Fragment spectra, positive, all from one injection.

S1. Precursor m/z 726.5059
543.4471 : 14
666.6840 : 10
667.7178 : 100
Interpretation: Tentative composition C38H74NNaO8P+. This scan alone may not settle the call. Much of the strong signal is not assigned to this ion. RT 993 s.

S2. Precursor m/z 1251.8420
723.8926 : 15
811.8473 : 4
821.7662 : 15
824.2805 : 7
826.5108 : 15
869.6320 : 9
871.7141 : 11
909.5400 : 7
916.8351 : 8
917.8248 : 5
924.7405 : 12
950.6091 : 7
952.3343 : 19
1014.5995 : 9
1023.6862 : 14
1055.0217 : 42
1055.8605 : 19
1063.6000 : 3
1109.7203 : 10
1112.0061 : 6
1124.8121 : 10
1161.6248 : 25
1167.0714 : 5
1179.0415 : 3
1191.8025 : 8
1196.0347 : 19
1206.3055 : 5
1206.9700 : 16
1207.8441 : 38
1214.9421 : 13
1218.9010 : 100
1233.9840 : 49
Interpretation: Tentative composition C63H112N12NaO12+. This ion alone may not settle the call. Much of the strong signal is not assigned to this ion. RT 994 s.

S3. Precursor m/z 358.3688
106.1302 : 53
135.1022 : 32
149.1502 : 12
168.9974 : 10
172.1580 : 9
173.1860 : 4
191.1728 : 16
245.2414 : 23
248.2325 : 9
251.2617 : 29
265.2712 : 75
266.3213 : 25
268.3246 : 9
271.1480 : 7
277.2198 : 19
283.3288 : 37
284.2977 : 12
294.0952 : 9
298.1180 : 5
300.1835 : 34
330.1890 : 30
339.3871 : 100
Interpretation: Tentative composition C22H48NO2+. RT 999 s.

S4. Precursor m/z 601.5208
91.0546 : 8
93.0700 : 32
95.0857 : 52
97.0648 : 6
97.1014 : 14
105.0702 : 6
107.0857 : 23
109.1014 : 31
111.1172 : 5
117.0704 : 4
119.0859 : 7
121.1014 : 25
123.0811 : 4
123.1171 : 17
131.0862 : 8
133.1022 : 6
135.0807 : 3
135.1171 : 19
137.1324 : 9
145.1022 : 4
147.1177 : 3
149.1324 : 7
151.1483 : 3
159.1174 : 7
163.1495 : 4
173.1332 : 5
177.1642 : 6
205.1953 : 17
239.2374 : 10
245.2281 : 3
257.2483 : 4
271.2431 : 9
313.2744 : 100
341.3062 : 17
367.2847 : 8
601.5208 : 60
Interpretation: Tentative composition C39H69O4+. RT 1000 s.
Assigned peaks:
91.0546: C7H7+
93.0700: C7H9+
95.0857: C7H11+
97.0648: C6H9O+
97.1014: C7H13+
105.0702: C8H9+
107.0857: C8H11+
109.1014: C8H13+
111.1172: C8H15+
117.0704: C9H9+
119.0859: C9H11+
121.1014: C9H13+
123.1171: C9H15+
131.0862: C10H11+
133.1022: C10H13+
135.1171: C10H15+
137.1324: C10H17+
149.1324: C11H17+
159.1174: C12H15+
173.1332: C13H17+
177.1642: C13H21+
205.1953: C15H25+
239.2374: C16H31O+
271.2431: C20H31+
313.2744: C19H37O3+
341.3062: C21H41O3+
367.2847: C22H39O4+
601.5208: precursor

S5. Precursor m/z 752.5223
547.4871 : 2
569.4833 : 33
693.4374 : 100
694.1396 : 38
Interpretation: Tentative composition C40H76NNaO8P+. RT 1004 s.

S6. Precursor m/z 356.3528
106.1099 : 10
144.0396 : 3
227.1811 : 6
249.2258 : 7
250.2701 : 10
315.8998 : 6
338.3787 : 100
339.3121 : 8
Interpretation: Tentative composition C22H46NO2+. Much of the strong signal is not assigned to this ion. RT 1010 s.

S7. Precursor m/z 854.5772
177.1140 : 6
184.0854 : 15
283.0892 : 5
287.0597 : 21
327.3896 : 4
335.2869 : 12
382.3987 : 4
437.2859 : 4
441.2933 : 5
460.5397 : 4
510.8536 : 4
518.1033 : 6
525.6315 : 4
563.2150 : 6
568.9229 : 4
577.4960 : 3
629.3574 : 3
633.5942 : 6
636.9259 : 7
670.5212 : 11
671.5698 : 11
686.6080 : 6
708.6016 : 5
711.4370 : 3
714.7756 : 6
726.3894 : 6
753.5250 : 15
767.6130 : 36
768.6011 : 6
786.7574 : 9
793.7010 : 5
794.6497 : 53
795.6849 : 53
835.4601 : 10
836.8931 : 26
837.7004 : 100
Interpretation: Tentative composition C43H85NO13P+. This scan alone may not settle the call. RT 1012 s.

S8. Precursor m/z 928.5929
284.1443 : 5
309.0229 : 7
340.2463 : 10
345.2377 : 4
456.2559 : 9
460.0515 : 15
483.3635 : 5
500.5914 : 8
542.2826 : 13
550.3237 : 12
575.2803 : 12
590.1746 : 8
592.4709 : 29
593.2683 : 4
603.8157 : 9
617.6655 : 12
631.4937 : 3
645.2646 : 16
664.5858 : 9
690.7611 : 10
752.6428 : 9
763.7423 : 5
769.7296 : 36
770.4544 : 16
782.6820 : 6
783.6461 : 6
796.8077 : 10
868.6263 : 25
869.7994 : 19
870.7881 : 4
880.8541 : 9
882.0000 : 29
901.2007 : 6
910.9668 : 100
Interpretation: Tentative composition C49H87NO13P+. RT 1012 s.

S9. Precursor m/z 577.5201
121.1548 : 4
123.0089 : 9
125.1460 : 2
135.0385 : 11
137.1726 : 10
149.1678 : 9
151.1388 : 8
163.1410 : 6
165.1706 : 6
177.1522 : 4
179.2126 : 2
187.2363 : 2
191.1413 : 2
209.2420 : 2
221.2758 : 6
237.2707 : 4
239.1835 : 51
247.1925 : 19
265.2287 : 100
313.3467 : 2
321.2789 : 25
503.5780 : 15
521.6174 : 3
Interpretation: Tentative composition C37H69O4+. Much of the strong signal is not assigned to this ion. RT 1013 s.

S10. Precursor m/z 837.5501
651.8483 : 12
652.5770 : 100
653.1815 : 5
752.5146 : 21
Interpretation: Tentative composition C43H82O13P+. This ion alone may not settle the call. RT 1015 s.

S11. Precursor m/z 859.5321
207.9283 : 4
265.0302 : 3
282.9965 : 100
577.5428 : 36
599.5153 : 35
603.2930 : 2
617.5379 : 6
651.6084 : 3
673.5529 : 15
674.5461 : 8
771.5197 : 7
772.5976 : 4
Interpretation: Tentative composition C43H81NaO13P+. This scan alone may not settle the call. RT 1021 s.

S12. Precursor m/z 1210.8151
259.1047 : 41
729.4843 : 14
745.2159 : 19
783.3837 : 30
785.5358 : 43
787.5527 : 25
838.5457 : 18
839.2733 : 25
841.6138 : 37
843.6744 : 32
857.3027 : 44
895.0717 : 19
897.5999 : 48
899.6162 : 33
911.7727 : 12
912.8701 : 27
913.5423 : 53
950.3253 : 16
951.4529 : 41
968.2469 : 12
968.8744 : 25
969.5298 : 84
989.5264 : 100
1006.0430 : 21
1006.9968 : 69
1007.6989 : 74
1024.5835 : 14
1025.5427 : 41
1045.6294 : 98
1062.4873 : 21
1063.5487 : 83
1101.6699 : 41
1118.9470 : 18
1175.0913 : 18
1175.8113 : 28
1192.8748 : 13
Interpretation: Tentative composition C61H109N11NaO12+. Much of the strong signal is not assigned to this ion. RT 1024 s.

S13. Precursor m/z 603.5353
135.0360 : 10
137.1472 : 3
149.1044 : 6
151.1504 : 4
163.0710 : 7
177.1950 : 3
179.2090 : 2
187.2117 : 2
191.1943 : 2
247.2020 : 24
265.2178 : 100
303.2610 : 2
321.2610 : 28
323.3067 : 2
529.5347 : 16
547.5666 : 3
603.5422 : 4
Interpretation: Tentative composition C39H71O4+. RT 1025 s.

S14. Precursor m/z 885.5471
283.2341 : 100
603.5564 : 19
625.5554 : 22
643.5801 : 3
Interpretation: Tentative composition C45H83NaO13P+. This scan alone may not settle the call. Much of the strong signal is not assigned to this ion. RT 1025 s.

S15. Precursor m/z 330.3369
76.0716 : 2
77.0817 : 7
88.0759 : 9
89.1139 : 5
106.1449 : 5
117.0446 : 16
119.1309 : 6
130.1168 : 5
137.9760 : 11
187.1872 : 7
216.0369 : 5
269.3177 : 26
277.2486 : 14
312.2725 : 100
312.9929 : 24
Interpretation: Composition C20H44NO2+; not identified further. This scan alone may not settle the call. Much of the strong signal is not assigned to this ion. RT 1026 s.

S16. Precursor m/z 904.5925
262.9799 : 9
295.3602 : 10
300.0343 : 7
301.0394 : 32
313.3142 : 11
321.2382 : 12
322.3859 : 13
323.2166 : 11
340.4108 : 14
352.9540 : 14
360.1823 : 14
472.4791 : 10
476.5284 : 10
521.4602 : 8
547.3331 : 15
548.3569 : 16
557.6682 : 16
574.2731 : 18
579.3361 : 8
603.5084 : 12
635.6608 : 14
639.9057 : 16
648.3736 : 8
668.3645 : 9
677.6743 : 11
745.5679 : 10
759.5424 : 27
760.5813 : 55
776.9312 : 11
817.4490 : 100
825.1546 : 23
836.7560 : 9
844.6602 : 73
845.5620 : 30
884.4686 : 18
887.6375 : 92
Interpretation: Tentative composition C47H87NO13P+. Much of the strong signal is not assigned to this ion. RT 1030 s.

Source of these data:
Species: Homo sapiens
Mass spectrometer: LTQ Orbitrap Velos
Strain: HEK293T
Treatment: viral protein NSP10 plasmid
Material: cells
Time: 48 h
Project: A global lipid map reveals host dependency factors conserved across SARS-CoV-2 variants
